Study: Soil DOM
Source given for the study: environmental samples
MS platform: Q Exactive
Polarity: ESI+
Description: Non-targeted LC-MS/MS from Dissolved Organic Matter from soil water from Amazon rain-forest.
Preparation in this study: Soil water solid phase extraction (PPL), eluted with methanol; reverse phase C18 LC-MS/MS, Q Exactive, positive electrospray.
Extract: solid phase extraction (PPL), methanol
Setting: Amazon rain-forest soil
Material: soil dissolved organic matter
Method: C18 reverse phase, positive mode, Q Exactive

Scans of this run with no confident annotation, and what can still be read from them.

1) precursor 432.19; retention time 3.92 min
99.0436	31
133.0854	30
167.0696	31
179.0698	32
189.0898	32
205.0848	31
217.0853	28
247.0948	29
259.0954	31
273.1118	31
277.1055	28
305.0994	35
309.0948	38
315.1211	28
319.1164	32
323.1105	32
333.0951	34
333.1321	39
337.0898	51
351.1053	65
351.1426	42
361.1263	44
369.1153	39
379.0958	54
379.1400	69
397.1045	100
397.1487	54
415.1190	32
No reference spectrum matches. No confident formula. Fragments with one fitting formula: 167.0696 C9H11O3+, 133.0854 C6H13O3+, 99.0436 C5H7O2+. Commonly read as 133.0854 (polyethylene glycol unit), though other structures fit.

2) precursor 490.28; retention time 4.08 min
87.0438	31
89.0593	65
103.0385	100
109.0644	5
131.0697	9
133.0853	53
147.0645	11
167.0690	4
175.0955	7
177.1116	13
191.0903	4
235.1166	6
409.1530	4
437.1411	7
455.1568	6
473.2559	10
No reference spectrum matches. No confident formula. Fragments with one fitting formula: 147.0645 C6H11O4+, 133.0853 C6H13O3+, 131.0697 C6H11O3+, 103.0385 C4H7O3+, 89.0593 C4H9O2+, 87.0438 C4H7O2+. Commonly read as 133.0853 (polyethylene glycol unit), 89.0593 (polyethylene glycol unit), though other structures fit.

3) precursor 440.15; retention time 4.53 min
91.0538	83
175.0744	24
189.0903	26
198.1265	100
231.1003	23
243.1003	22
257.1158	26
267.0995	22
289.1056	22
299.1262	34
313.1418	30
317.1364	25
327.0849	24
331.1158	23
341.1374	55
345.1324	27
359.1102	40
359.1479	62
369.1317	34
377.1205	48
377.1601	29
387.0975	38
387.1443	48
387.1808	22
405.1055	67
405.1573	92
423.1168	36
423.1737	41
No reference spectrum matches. No confident formula. Fragments with one fitting formula: 91.0538 C7H7+. Commonly read as 91.0538 (benzyl or tropylium), though other structures fit.

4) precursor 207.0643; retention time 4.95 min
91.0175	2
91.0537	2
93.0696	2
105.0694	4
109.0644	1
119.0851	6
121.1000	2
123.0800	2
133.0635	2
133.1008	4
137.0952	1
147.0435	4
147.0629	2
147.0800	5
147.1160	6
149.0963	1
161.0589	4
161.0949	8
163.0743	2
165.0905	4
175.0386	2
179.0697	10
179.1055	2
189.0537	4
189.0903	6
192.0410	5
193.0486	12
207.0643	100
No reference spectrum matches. No confident formula. Fragments with one fitting formula: 123.0800 C8H11O+, 119.0851 C9H11+, 109.0644 C7H9O+, 105.0694 C8H9+, 93.0696 C7H9+, 91.0537 C7H7+. Commonly read as 91.0537 (benzyl or tropylium), though other structures fit.

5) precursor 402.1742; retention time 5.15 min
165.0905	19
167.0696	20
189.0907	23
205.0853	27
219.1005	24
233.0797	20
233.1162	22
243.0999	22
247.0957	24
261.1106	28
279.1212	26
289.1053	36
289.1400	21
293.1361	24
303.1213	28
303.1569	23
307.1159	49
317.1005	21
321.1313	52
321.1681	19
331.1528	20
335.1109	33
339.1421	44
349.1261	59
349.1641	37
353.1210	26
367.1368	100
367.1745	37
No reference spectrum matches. No confident formula. Fragments with one fitting formula: 167.0696 C9H11O3+, 165.0905 C10H13O2+.

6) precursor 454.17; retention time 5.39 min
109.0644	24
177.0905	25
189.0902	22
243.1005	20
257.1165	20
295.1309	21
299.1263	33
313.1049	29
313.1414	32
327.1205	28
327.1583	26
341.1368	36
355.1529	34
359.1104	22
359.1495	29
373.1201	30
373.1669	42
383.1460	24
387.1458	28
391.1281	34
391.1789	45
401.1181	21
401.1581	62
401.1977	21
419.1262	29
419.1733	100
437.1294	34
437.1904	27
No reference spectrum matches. No confident formula. Fragments with one fitting formula: 109.0644 C7H9O+.

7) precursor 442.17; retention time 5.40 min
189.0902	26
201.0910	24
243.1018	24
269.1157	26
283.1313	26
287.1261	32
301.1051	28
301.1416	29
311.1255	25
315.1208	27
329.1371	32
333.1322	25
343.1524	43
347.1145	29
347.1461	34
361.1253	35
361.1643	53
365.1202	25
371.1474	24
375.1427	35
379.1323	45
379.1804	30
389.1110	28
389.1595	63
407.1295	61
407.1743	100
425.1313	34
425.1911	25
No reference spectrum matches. No confident formula.

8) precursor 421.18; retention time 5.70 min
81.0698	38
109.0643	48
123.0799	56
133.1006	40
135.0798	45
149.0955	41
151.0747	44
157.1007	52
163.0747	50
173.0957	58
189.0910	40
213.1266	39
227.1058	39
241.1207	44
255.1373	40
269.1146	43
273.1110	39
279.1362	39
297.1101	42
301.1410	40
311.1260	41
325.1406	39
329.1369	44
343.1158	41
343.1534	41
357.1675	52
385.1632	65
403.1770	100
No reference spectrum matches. No confident formula. Fragments with one fitting formula: 157.1007 C12H13+, 151.0747 C9H11O2+, 149.0955 C10H13O+, 135.0798 C9H11O+, 133.1006 C10H13+, 123.0799 C8H11O+, 109.0643 C7H9O+, 81.0698 C6H9+.

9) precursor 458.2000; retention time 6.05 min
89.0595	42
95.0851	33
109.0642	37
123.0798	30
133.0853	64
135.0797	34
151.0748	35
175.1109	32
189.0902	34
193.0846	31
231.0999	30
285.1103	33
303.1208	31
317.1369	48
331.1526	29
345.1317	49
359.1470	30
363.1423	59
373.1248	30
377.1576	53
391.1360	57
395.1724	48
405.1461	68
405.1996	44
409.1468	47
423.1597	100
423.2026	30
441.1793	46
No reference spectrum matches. No confident formula. Fragments with one fitting formula: 151.0748 C9H11O2+, 135.0797 C9H11O+, 133.0853 C6H13O3+, 123.0798 C8H11O+, 109.0642 C7H9O+, 95.0851 C7H11+, 89.0595 C4H9O2+. Commonly read as 133.0853 (polyethylene glycol unit), 89.0595 (polyethylene glycol unit), though other structures fit.

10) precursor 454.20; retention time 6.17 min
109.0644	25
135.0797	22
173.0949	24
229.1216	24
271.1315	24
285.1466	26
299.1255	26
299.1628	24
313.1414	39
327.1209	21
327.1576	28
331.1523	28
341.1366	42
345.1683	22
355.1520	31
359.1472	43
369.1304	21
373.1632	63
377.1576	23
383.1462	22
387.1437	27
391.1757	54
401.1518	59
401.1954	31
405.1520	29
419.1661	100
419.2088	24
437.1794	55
Reads as metal adduct ion. (p = 0.56)

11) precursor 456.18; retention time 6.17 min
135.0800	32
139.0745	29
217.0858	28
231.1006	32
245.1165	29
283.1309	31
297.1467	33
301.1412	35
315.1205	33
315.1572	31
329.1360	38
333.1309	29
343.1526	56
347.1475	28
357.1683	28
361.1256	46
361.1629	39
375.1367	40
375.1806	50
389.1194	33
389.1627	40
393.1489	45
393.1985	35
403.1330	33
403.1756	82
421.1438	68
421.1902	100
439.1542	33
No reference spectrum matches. No confident formula. Fragments with one fitting formula: 135.0800 C9H11O+.

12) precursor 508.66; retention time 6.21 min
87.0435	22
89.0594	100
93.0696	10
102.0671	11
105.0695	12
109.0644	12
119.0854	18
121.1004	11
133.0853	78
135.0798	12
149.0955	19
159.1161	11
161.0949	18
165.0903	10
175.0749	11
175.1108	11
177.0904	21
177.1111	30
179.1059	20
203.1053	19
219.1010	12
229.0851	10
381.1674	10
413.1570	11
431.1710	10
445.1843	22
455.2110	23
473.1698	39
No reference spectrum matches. No confident formula. Fragments with one fitting formula: 165.0903 C10H13O2+, 161.0949 C11H13O+, 159.1161 C12H15+, 149.0955 C10H13O+, 135.0798 C9H11O+, 133.0853 C6H13O3+, 121.1004 C9H13+, 119.0854 C9H11+, 109.0644 C7H9O+, 105.0695 C8H9+, 93.0696 C7H9+, 89.0594 C4H9O2+, 87.0435 C4H7O2+. Commonly read as 133.0853 (polyethylene glycol unit), 89.0594 (polyethylene glycol unit), though other structures fit.

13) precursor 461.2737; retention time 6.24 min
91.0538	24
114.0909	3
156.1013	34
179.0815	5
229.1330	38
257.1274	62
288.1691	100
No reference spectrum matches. No confident formula. Fragments with one fitting formula: 156.1013 C8H14NO2+, 91.0538 C7H7+. Commonly read as 91.0538 (benzyl or tropylium), though other structures fit.

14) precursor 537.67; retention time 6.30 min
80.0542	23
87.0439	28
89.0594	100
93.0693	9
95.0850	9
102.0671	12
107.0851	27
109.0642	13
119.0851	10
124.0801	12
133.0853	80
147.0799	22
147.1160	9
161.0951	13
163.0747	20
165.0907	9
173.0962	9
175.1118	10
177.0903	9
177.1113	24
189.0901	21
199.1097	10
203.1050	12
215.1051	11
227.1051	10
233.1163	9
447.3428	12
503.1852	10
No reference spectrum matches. No confident formula. Fragments with one fitting formula: 165.0907 C10H13O2+, 147.1160 C11H15+, 133.0853 C6H13O3+, 119.0851 C9H11+, 109.0642 C7H9O+, 107.0851 C8H11+, 95.0850 C7H11+, 93.0693 C7H9+, 89.0594 C4H9O2+, 87.0439 C4H7O2+. Commonly read as 133.0853 (polyethylene glycol unit), 89.0594 (polyethylene glycol unit), though other structures fit.

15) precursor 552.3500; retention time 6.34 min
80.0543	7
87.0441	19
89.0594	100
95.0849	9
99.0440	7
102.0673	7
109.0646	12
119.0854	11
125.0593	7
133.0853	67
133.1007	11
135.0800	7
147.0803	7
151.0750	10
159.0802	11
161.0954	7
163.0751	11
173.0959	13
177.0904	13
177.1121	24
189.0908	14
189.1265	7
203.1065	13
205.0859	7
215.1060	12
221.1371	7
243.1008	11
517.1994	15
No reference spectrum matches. No confident formula. Fragments with one fitting formula: 151.0750 C9H11O2+, 135.0800 C9H11O+, 133.1007 C10H13+, 133.0853 C6H13O3+, 125.0593 C7H9O2+, 119.0854 C9H11+, 109.0646 C7H9O+, 99.0440 C5H7O2+, 95.0849 C7H11+, 89.0594 C4H9O2+, 87.0441 C4H7O2+. Commonly read as 133.0853 (polyethylene glycol unit), 89.0594 (polyethylene glycol unit), though other structures fit.

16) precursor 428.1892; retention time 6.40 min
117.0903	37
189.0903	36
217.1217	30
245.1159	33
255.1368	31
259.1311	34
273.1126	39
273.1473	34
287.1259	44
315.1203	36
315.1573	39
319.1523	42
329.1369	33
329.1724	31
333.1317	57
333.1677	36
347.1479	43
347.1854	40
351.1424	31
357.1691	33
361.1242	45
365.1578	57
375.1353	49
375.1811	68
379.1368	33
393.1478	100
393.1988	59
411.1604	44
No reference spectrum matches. No confident formula. Fragments with one fitting formula: 117.0903 C6H13O2+.

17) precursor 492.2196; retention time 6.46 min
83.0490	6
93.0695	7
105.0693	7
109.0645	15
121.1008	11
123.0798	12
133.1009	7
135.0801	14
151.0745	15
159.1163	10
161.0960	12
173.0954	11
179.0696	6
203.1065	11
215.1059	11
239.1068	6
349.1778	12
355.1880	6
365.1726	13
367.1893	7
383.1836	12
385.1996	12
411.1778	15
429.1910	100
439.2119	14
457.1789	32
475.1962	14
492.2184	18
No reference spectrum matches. No confident formula. Fragments with one fitting formula: 159.1163 C12H15+, 135.0801 C9H11O+, 133.1009 C10H13+, 123.0798 C8H11O+, 121.1008 C9H13+, 109.0645 C7H9O+, 105.0693 C8H9+, 93.0695 C7H9+, 83.0490 C5H7O+.

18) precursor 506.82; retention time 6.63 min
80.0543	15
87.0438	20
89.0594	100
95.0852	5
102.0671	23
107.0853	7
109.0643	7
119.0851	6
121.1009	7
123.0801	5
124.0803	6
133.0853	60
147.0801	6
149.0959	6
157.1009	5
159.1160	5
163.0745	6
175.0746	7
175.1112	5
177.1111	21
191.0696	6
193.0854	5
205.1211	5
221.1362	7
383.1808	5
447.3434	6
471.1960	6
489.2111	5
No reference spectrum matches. No confident formula. Fragments with one fitting formula: 159.1160 C12H15+, 149.0959 C10H13O+, 133.0853 C6H13O3+, 121.1009 C9H13+, 119.0851 C9H11+, 109.0643 C7H9O+, 107.0853 C8H11+, 95.0852 C7H11+, 89.0594 C4H9O2+, 87.0438 C4H7O2+. Commonly read as 133.0853 (polyethylene glycol unit), 89.0594 (polyethylene glycol unit), though other structures fit.

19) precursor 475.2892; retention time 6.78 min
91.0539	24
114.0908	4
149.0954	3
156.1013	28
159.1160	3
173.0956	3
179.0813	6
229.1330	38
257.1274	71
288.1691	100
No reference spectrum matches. No confident formula. Fragments with one fitting formula: 156.1013 C8H14NO2+, 91.0539 C7H7+. Commonly read as 91.0539 (benzyl or tropylium), though other structures fit.
